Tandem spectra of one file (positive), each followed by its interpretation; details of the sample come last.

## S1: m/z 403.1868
138.091; 40 <C8H12NO+>,
144.044; 39,
166.087; 60 <C9H12NO2+>,
172.039; 473 <C10H6NO2+>,
190.050; 420 <C10H8NO3+>,
204.066; 141 <C11H10NO3+>,
218.082; 999 <C12H12NO3+>,
371.161; 187 <C20H23N2O5+>
Likely formula C21H26N2O6 ([M+H]+, ion C21H27N2O6+). Observed at 569 s.

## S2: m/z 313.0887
99.044; 177 <C5H7O2+>,
155.032; 210 <C5H8NaO4+>,
159.065; 278 <C7H11O4+>,
181.047; 204 <C7H10NaO4+>,
205.065; 61,
221.061; 25,
223.076; 179,
233.060; 59,
249.054; 68,
251.070; 200,
269.081; 63,
277.050; 59,
295.060; 86,
313.089; 999 <C12H18NaO8+ precursor>
Ion formula probably C12H18NaO8+. A better scan would help confirm this. Observed at 569 s.

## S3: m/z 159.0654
76.933; 45,
99.044; 999 <C5H7O2+>,
117.960; 75,
131.086; 46,
135.970; 41,
159.066; 148 <C7H11O4+ precursor>
Ion formula probably C7H11O4+. Observed at 570 s.
Chance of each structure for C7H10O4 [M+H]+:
  2-acetyloxyprop-2-enyl acetate, C=C(COC(C)=O)OC(C)=O 7%
  [(E)-3-acetyloxyprop-2-enyl] acetate, CC(=O)OC=CCOC(C)=O 6%
  none of these 87%

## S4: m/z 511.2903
79.054; 459 <C6H7+>,
81.034; 920 <C5H5O+>,
81.070; 999 <C6H9+>,
91.054; 560 <C7H7+>,
93.070; 587 <C7H9+>,
95.086; 483 <C7H11+>,
97.029; 475 <C5H5O2+>,
105.070; 600 <C8H9+>,
119.086; 473 <C9H11+>,
131.086; 482 <C10H11+>,
133.101; 531 <C10H13+>,
145.101; 481 <C11H13+>,
275.200; 820 <C18H27O2+>,
349.238; 816 <C21H33O4+>
Ion formula probably C27H43O9+. Observed at 570 s.

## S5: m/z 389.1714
138.091; 35,
144.045; 34,
166.087; 73 <C9H12NO2+>,
172.039; 438 <C10H6NO2+>,
190.050; 480 <C10H8NO3+>,
218.082; 999 <C12H12NO3+>,
371.161; 157 <C20H23N2O5+>
Ion formula probably C20H25N2O6+. Observed at 571 s.

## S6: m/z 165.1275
81.034; 175 <C5H5O+>,
81.070; 128 <C6H9+>,
91.054; 103 <C7H7+>,
95.049; 110 <C6H7O+>,
95.086; 142 <C7H11+>,
109.065; 125 <C7H9O+>,
109.101; 80 <C8H13+>,
119.049; 106,
119.086; 139 <C9H11+>,
123.081; 166 <C8H11O+>,
123.117; 96 <C9H15+>,
137.096; 161 <C9H13O+>,
147.044; 228,
165.128; 999 <C11H17O+ precursor>
Ion formula C11H17O+; adduct and structure open. Observed at 582 s.

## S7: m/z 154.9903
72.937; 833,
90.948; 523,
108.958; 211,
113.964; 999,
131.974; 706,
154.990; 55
Reads as inorganic or metal-containing ion. Observed at 585 s.

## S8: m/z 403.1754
81.070; 55 <C6H9+>,
105.070; 54 <C8H9+>,
107.086; 214 <C8H11+>,
109.029; 122 <C6H5O2+>,
121.101; 98 <C9H13+>,
127.039; 201 <C6H7O3+>,
133.101; 999 <C10H13+>,
135.081; 75 <C9H11O+>,
137.096; 490 <C9H13O+>,
149.133; 86 <C11H17+>,
173.133; 75 <C13H17+>,
191.143; 533 <C13H19O+>,
213.039; 67 <C9H9O6+>,
331.209; 130
Likely formula C22H26O7 ([M+H]+, ion C22H27O7+). Observed at 588 s.

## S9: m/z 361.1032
168.044; 33,
170.060; 107 <C11H8NO+>,
198.055; 96 <C12H8NO2+>,
214.050; 999 <C12H8NO3+>,
224.071; 58 <C14H10NO2+>,
270.076; 128 <C15H12NO4+>,
288.086; 573 <C15H14NO5+>
Ion formula probably C17H17N2O7+. Observed at 590 s.

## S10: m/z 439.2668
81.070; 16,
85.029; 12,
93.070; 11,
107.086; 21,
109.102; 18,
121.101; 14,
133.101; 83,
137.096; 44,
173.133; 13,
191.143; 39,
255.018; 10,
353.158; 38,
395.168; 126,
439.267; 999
Small ions: 173.133 C13H17+, 137.096 C9H13O+, 133.101 C10H13+, 121.101 C9H13+, 109.102 C8H13+, 107.086 C8H11+, 93.070 C7H9+, 85.029 C4H5O2+, 81.070 C6H9+. Observed at 596 s.

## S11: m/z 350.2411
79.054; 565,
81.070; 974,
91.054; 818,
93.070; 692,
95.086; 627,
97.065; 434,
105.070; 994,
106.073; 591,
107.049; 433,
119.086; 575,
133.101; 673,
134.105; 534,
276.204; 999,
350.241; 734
Ion formula C21H33O4+; adduct and structure open. What was isolated is the M+1 isotope of that ion. Observed at 597 s.

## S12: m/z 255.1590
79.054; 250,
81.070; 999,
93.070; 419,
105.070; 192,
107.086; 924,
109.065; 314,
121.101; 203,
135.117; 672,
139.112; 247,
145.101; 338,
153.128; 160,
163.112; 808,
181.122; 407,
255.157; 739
Formula candidates: C14H23O4+ 0.87. Assuming C14H23O4+: main product ions: 181.122 C11H17O2+, 163.112 C11H15O+, 153.128 C10H17O+, 145.101 C11H13+, 139.112 C9H15O+, 135.117 C10H15+, 121.101 C9H13+, 109.065 C7H9O+, 107.086 C8H11+, 105.070 C8H9+, 93.070 C7H9+, 81.070 C6H9+, 79.054 C6H7+. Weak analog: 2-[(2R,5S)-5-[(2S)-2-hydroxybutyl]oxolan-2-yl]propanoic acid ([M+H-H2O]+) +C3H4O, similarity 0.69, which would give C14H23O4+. Observed at 597 s.

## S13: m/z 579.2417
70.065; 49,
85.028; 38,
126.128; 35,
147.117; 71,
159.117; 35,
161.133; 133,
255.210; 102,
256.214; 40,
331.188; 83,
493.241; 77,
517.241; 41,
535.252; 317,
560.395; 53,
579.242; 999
Neutral losses: CO2 to 535.252, C3H2O3 to 493.241. Small ions: 161.133 C12H17+, 159.117 C12H15+, 147.117 C11H15+, 126.128 C8H16N+, 85.028 C4H5O2+, 70.065 C4H8N+. Possible markers: 70.065 (proline immonium). Observed at 598 s.

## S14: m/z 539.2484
85.029; 160 <C4H5O2+>,
85.065; 218 <C5H9O+>,
99.080; 148 <C6H11O+>,
125.096; 155 <C8H13O+>,
133.101; 133 <C10H13+>,
135.080; 251 <C9H11O+>,
137.096; 159 <C9H13O+>,
159.081; 137 <C11H11O+>,
161.096; 185 <C11H13O+>,
189.128; 236 <C13H17O+>,
213.128; 208 <C15H17O+>,
255.175; 209 <C18H23O+>,
273.185; 496 <C18H25O2+>,
291.195; 999 <C18H27O3+>
Likely formula C27H38O11 ([M+H]+, ion C27H39O11+). Observed at 598 s.

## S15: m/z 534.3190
86.097; 200 <C5H12N+>,
121.101; 32,
125.000; 116 <C2H6O4P+>,
184.073; 999 <C5H15NO4P+>,
287.055; 101
Likely the lipid PC 18:2 (C26H48NO8P, [M+H]+). Observed at 601 s.

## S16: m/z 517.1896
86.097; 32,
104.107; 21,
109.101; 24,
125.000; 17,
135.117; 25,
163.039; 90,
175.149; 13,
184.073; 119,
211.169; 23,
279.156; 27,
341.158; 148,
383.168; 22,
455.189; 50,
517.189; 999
Neutral losses: C6H8O6 to 341.158. Small ions: 135.117 C10H15+, 109.101 C8H13+, 104.107 C5H14NO+, 86.097 C5H12N+. Observed at 604 s.

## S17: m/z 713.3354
71.050; 20 <C4H7O+>,
81.034; 9 <C5H5O+>,
81.070; 9 <C6H9+>,
85.029; 37 <C4H5O2+>,
93.070; 9,
97.028; 18 <C5H5O2+>,
105.070; 9,
163.039; 10 <C9H7O3+>,
347.094; 9,
389.231; 26 <C21H34NaO5+>,
405.098; 134,
551.283; 222 <C27H44NaO10+>,
641.316; 9,
713.337; 999 <C33H54NaO15+ precursor>
Ion formula probably C33H54NaO15+. Observed at 605 s.

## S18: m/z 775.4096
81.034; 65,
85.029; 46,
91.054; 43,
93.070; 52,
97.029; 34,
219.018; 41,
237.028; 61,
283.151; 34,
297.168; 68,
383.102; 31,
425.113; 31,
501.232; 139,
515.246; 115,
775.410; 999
Small ions: 97.029 C5H5O2+, 93.070 C7H9+, 91.054 C7H7+, 85.029 C4H5O2+, 81.034 C5H5O+. Possible markers: 91.054 (benzyl or tropylium). Observed at 605 s.

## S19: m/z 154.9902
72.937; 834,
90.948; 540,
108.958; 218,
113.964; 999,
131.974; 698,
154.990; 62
Reads as inorganic or metal-containing ion. Observed at 606 s.

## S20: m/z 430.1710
73.029; 89 <C3H5O2+>,
81.034; 262 <C5H5O+>,
85.029; 999 <C4H5O2+>,
87.008; 295 <C3H3O3+>,
97.028; 460 <C5H5O2+>,
99.044; 210 <C5H7O2+>,
105.018; 399 <C3H5O4+>,
108.044; 120,
109.028; 414 <C6H5O2+>,
127.039; 905 <C6H7O3+>,
129.018; 60 <C5H5O4+>,
145.050; 421 <C6H9O4+>,
159.029; 316 <C6H7O5+>,
231.050; 177 <C9H11O7+>
[M+NH4]+ of C19H24O10; a weak lead is C=CCc1ccc(OC2OC(COC(=O)CC(=O)O)C(O)C(O)C2O)c(OC)c1 or something close to it. Observed at 607 s.
Chance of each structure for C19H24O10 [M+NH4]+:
  C=CCc1ccc(OC2OC(COC(=O)CC(=O)O)C(O)C(O)C2O)c(OC)c1 26%
  none of these 74%

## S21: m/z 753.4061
85.029; 214 <C4H5O2+>,
109.065; 145 <C7H9O+>,
109.101; 109 <C8H13+>,
115.075; 145 <C6H11O2+>,
121.101; 121 <C9H13+>,
133.101; 146 <C10H13+>,
145.101; 122 <C11H13+>,
147.117; 204 <C11H15+>,
157.101; 425 <C12H13+>,
159.117; 200 <C12H15+>,
253.195; 999 <C19H25+>,
271.205; 117 <C19H27O+>,
447.238; 235 <C25H35O7+>,
591.353; 207 <C33H51O9+>
Likely formula C39H60O14 ([M+H]+, ion C39H61O14+). Class: Steroids and steroid derivatives. Observed at 611 s.

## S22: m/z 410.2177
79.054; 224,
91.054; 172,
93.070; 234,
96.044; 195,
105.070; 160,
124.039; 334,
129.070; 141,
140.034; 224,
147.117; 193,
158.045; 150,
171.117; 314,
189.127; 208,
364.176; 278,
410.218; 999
Neutral losses: C2H6O to 364.176. Formula candidates: C21H32NO7+ 0.88. Assuming C21H32NO7+: assigned ions: 364.176 C19H26NO6+, 189.127 C13H17O+, 171.117 C13H15+, 158.045 C6H8NO4+, 147.117 C11H15+, 129.070 C10H9+, 105.070 C8H9+, 93.070 C7H9+, 91.054 C7H7+, 79.054 C6H7+. Observed at 612 s.

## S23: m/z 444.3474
98.097; 127 <C6H12N+>,
105.070; 66 <C8H9+>,
107.086; 54 <C8H11+>,
114.091; 211 <C6H12NO+>,
119.086; 42 <C9H11+>,
133.101; 42 <C10H13+>,
145.101; 60 <C11H13+>,
147.117; 108 <C11H15+>,
159.117; 100 <C12H15+>,
161.133; 593 <C12H17+>,
173.133; 59 <C13H17+>,
255.211; 365 <C19H27+>,
273.221; 999 <C19H29O+>,
444.347; 117 <C28H46NO3+ precursor>
[M+H]+ of C28H45NO3; a weak lead is CC1CCC2(OC3CC4C5CCC6CC(O)CCC6(C)C5CCC4(C)C3C2C)N(C=O)C1 or something close to it. Class: Steroids and steroid derivatives. Observed at 614 s.
Chance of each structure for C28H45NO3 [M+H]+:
  CC1CCC2(OC3CC4C5CCC6CC(O)CCC6(C)C5CCC4(C)C3C2C)N(C=O)C1 33%
  CC1CCC2(NC1)OC1CC3C4CCC5CC(OC=O)CCC5(C)C4CCC3(C)C1C2C (in silico) 5%
  none of these 62%

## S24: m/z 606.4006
85.029; 119 <C4H5O2+>,
91.039; 97 <C3H7O3+>,
98.097; 168 <C6H12N+>,
105.070; 95 <C8H9+>,
114.091; 232 <C6H12NO+>,
145.101; 113 <C11H13+>,
147.117; 235 <C11H15+>,
159.117; 161 <C12H15+>,
161.133; 469 <C12H17+>,
173.133; 115 <C13H17+>,
255.211; 999 <C19H27+>,
273.221; 578 <C19H29O+>,
354.154; 85 <C17H24NO7+>,
435.275; 300 <C25H39O6+>
Likely formula C34H55NO8 ([M+H]+, ion C34H56NO8+). Class: Steroids and steroid derivatives. Observed at 615 s.
Chance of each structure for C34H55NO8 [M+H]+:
  CC1CCC2(OC3CC4C5CCC6CC(OC7OC(CO)C(O)C(O)C7O)CCC6(C)C5CCC4(C)C3C2C)N(C=O)C1 (in silico) 12%
  CC(CCC1(C#N)OC2CC3C4CCC5CC(O)CCC5(C)C4CCC3(C)C2C1C)COC1OC(CO)C(O)C(O)C1O 9%
  CC1CCC2(OC3CC4C5CCC6CC(O)CCC6(C)C5CCC4(C)C3C2C)C(=NC2OC(CO)C(O)C(O)C2O)OC1 4%
  none of these 75%

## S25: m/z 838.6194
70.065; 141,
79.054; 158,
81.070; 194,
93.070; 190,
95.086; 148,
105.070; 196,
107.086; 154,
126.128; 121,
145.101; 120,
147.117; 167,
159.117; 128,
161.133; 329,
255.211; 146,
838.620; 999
Small ions: 161.133 C12H17+, 159.117 C12H15+, 147.117 C11H15+, 145.101 C11H13+, 126.128 C8H16N+, 107.086 C8H11+, 105.070 C8H9+, 95.086 C7H11+, 93.070 C7H9+, 81.070 C6H9+, 79.054 C6H7+, 70.065 C4H8N+. Possible markers: 70.065 (proline immonium). Observed at 618 s.

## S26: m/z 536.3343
86.097; 185 <C5H12N+>,
125.000; 109 <C2H6O4P+>,
184.074; 999 <C5H15NO4P+>,
518.324; 36
A weak lead: LPC 18:2;O, C26H50NO8P, [M+H]+. Observed at 618 s.

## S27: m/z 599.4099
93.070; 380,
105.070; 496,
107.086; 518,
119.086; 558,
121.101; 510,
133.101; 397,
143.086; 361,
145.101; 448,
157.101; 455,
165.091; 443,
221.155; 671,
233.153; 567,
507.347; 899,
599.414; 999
Small ions: 157.101 C12H13+, 145.101 C11H13+, 143.086 C11H11+, 133.101 C10H13+, 121.101 C9H13+, 119.086 C9H11+, 107.086 C8H11+, 105.070 C8H9+, 93.070 C7H9+. Observed at 620 s.

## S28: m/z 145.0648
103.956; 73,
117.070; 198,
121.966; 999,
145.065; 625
Ion formula C10H9O+; adduct and structure open. Much of the strong signal is not assigned to this ion. Observed at 620 s.

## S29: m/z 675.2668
96.081; 156 <C6H10N+>,
110.097; 276 <C7H12N+>,
120.081; 159 <C8H10N+>,
138.092; 327 <C8H12NO+>,
166.087; 371 <C9H12NO2+>,
249.102; 253 <C16H13N2O+>,
454.140; 380 <C26H20N3O5+>,
472.151; 999 <C26H22N3O6+>,
474.165; 162 <C26H24N3O6+>,
492.178; 437 <C26H26N3O7+>,
504.177; 263 <C27H26N3O7+>,
625.228; 208 <C34H33N4O8+>,
639.248; 200 <C35H35N4O8+>,
657.256; 664 <C35H37N4O9+>
Likely formula C35H38N4O10 ([M+H]+, ion C35H39N4O10+). Class: Tetrapyrroles and derivatives. Observed at 622 s.

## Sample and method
Organism: Solanum lycopersicum
MS platform: Q Exactive
Extract: methanol-water (1:1)
Method: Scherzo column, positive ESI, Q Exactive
Material: Seedling
Time: 2 days post planting
Data set: Tomato Endophyte Positive Mode
Tags: Tomato, Endophyte
